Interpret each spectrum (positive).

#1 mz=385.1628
151.039 5 C8H7O3+
187.074 9 C10H12NaO2+
193.050 11 C10H9O4+
203.068 7 C10H12NaO3+
204.076 100 C10H13NaO3+•
205.082 21
Tentative composition C20H26NaO6+. This scan alone may not settle the call. tR 283 s.

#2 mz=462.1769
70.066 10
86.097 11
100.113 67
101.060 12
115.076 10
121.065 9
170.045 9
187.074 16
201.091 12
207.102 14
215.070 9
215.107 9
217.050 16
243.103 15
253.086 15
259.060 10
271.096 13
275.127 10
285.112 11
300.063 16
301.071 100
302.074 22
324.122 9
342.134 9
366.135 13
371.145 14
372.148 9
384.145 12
Small ions: 101.060 C5H9O2+, 100.113 C6H14N+, 86.097 C5H12N+, 70.066 C4H8N+. Formula: undetermined. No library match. tR 284 s.

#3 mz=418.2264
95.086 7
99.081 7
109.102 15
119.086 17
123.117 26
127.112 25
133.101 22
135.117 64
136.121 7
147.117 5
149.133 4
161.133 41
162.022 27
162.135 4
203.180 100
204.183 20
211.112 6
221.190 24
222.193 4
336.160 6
Small ions: 161.133 C12H17+, 135.117 C10H15+, 133.101 C10H13+, 123.117 C9H15+, 119.086 C9H11+, 109.102 C8H13+, 99.081 C6H11O+, 95.086 C7H11+. Formula: undetermined. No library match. tR 289 s.

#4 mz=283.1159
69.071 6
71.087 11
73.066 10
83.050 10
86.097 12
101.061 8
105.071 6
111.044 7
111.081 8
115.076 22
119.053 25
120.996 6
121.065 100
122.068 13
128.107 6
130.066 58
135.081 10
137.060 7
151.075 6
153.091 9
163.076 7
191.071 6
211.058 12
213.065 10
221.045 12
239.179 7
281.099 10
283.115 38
Small ions: 130.066 C9H8N+, 105.071 C8H9+, 101.061 C5H9O2+, 86.097 C5H12N+, 83.050 C5H7O+, 73.066 C4H9O+, 71.087 C5H11+, 69.071 C5H9+. Possible markers: 130.066 (indole methylene). Formula: undetermined. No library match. tR 284 s.

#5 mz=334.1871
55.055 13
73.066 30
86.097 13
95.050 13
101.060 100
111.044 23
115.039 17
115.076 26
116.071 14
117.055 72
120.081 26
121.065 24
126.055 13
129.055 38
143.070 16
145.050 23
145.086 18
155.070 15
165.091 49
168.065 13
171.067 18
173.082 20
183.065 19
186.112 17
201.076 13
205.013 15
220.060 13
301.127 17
Small ions: 129.055 C6H9O3+, 120.081 C8H10N+, 117.055 C5H9O3+, 116.071 C5H10NO2+, 115.039 C5H7O3+, 101.060 C5H9O2+, 95.050 C6H7O+, 86.097 C5H12N+, 73.066 C4H9O+, 55.055 C4H7+. Possible markers: 120.081 (phenylalanine immonium). Ranked ion formulas (unconfirmed): C15H28NO7+ (score 0.48, explains 92%). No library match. tR 282 s.

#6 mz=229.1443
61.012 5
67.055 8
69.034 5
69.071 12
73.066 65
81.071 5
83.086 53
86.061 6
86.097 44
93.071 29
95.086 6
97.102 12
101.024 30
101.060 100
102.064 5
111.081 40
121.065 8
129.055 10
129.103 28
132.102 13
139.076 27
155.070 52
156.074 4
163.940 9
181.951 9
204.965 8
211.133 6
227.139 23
Precursor loses C5H8O4 to 97.102, C6H10O4 to 83.086. Small ions: 101.060 C5H9O2+, 101.024 C4H5O3+, 97.102 C7H13+, 95.086 C7H11+, 93.071 C7H9+, 86.097 C5H12N+, 83.086 C6H11+, 73.066 C4H9O+, 69.071 C5H9+, 69.034 C4H5O+, 67.055 C5H7+. Possible markers: 86.097 (leucine or isoleucine immonium). Formula: undetermined. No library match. tR 282 s.

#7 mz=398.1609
70.066 22 C4H8N+
72.082 25 C4H10N+
73.066 32 C4H9O+
86.097 36 C5H12N+
101.060 78 C5H9O2+
105.070 21 C8H9+
109.065 23 C7H9O+
115.076 31 C6H11O2+
116.072 43 C5H10NO2+
117.055 22 C5H9O3+
121.065 38 C8H9O+
126.092 31 C7H12NO+
137.060 21 C8H9O2+
139.075 21 C8H11O2+
165.091 27 C10H13O2+
170.045 23 C7H8NO4+
211.112 65 C15H15O+
225.124 25
239.106 28
239.139 24
254.186 24
316.134 21 C21H18NO2+
325.071 31 C18H13O6+
334.145 42 C21H20NO3+
336.160 100 C21H22NO3+
352.155 55 C21H22NO4+
354.169 35 C21H24NO4+
362.139 25 C22H20NO4+
Tentative composition C22H24NO6+. This scan alone may not settle the call. tR 286 s.

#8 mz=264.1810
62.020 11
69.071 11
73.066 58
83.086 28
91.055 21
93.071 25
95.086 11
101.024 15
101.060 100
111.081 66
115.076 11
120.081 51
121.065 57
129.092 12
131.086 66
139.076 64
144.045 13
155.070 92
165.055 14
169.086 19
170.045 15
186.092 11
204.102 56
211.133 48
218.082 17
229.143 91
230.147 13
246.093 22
Small ions: 129.092 C7H13O2+, 115.076 C6H11O2+, 101.060 C5H9O2+, 83.086 C6H11+, 73.066 C4H9O+, 69.071 C5H9+. Ranked ion formulas (unconfirmed): C12H26NO5+ (score 0.50, explains 74%). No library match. tR 283 s.

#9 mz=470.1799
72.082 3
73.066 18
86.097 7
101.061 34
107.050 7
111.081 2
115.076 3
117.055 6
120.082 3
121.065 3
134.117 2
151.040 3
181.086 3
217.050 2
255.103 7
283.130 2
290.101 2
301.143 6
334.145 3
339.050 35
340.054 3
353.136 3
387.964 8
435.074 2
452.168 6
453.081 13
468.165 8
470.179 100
Ranked ion formulas (unconfirmed): C25H28NO8+ (score 0.82, explains 77%); C23H29NNaO8+ (score 0.11, explains 85%). The first would be C25H27NO8 as [M+H]+. If C25H28NO8+: peaks explained: 339.050 C18H11O7+, 334.145 C21H20NO3+, 301.143 C18H21O4+, 255.103 C16H15O3+, 217.050 C12H9O4+, 181.086 C10H13O3+, 151.040 C8H7O3+, 134.117 C6H16NO2+, 121.065 C8H9O+, 120.082 C8H10N+, 117.055 C5H9O3+, 115.076 C6H11O2+, 111.081 C7H11O+, 107.050 C7H7O+, 101.061 C5H9O2+, 86.097 C5H12N+, 73.066 C4H9O+, 72.082 C4H10N+. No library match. tR 291 s.

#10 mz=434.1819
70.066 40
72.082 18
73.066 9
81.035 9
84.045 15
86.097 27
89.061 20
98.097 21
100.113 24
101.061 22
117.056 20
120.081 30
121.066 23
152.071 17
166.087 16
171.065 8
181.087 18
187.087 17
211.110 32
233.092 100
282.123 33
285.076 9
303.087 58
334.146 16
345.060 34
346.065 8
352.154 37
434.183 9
Small ions: 152.071 C8H10NO2+, 121.066 C8H9O+, 120.081 C8H10N+, 117.056 C5H9O3+, 101.061 C5H9O2+, 100.113 C6H14N+, 98.097 C6H12N+, 89.061 C4H9O2+, 86.097 C5H12N+, 84.045 C4H6NO+, 81.035 C5H5O+, 73.066 C4H9O+, 72.082 C4H10N+, 70.066 C4H8N+. Possible markers: 120.081 (phenylalanine immonium), 89.061 (polyethylene glycol unit), 86.097 (leucine or isoleucine immonium). Formula: undetermined. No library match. tR 282 s.

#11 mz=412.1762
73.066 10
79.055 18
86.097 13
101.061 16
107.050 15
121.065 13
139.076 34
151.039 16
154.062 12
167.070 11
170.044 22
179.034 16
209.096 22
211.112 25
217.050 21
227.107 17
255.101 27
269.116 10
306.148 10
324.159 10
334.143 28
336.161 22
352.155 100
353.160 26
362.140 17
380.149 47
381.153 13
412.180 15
Likely calcium adduct ion: CaC16H35NO6Cl+. tR 284 s.

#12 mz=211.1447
69.034 3 C4H5O+
69.071 2 C5H9+
70.066 15 C4H8N+
73.066 4 C4H9O+
83.086 2 C6H11+
86.097 36 C5H12N+
87.101 2
88.077 2 C4H10NO+
91.055 6 C7H7+
93.071 2 C7H9+
97.029 2 C5H5O2+
98.061 7 C5H8NO+
101.024 4
101.060 4 C5H9O2+
111.045 5 C6H7O2+
111.081 5 C7H11O+
127.039 2
139.039 5
139.076 6 C8H11O2+
153.018 29
153.054 2
154.022 3
155.070 11
157.050 2
166.086 3 C9H12NO2+
183.149 12 C10H19N2O+
194.081 8
211.145 100 C11H19N2O2+ (precursor)
Tentative composition C11H19N2O2+. tR 282 s.

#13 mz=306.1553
73.066 25 C4H9O+
101.060 100 C5H9O2+
102.064 6
111.044 20 C6H7O2+
129.055 97 C6H9O3+
130.059 7
143.071 65 C7H11O3+
144.074 6
155.070 9 C8H11O3+
171.065 30 C8H11O4+
183.065 14
189.076 9 C8H13O5+
201.076 5 C9H13O5+
273.133 5
Tentative composition C13H24NO7+. tR 283 s.

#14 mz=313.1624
73.066 4 C4H9O+
101.060 6 C5H9O2+
105.070 24 C8H9+
109.029 4 C6H5O2+
111.044 6 C6H7O2+
113.060 5 C6H9O2+
117.055 3 C5H9O3+
125.024 4 C6H5O3+
129.055 3 C6H9O3+
135.081 3 C9H11O+
139.076 17 C8H11O2+
145.086 4 C7H13O3+
159.092 7
160.076 4
166.123 4
171.065 4 C8H11O4+
177.103 3
181.086 18
182.090 4
201.103 3
208.134 3
213.074 3 C8H14NaO5+
219.114 4
225.160 3
241.068 7 C9H14NaO6+
241.104 10 C10H18NaO5+
267.170 8
313.162 100
Likely formula C14H26O6 ([M+Na]+, ion C14H26NaO6+). This scan alone may not settle the call. tR 288 s.

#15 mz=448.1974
125.060 8 C7H9O2+
139.076 5 C8H11O2+
140.035 4 C6H6NO3+
151.039 100 C8H7O3+
152.043 8
167.071 6 C9H11O3+
170.045 10 C7H8NO4+
201.128 5 C14H17O+
211.112 4 C15H15O+
227.107 14 C15H15O2+
229.122 6 C15H17O2+
235.060 5 C12H11O5+
253.086 5 C16H13O3+
253.123 4 C17H17O2+
255.102 19 C16H15O3+
261.149 9 C16H21O3+
271.097 5 C16H15O4+
281.117 4 C18H17O3+
297.077 18
325.071 6
332.128 6 C21H18NO3+
343.082 7
350.139 7 C21H20NO4+
352.154 9 C21H22NO4+
362.138 4
370.164 7 C21H24NO5+
380.150 11 C22H22NO5+
398.160 8 C22H24NO6+
Likely formula C23H29NO8 ([M+H]+, ion C23H30NO8+). This scan alone may not settle the call. tR 287 s.

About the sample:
Sample origin: Fusarium fujikuroi
Mass spectrometer: Q Exactive
Material: culture extract
Medium: low-nitrogen ICI medium (6 mM NH4NO3)
Treatment: unconditioned medium control
Title: Fusarium
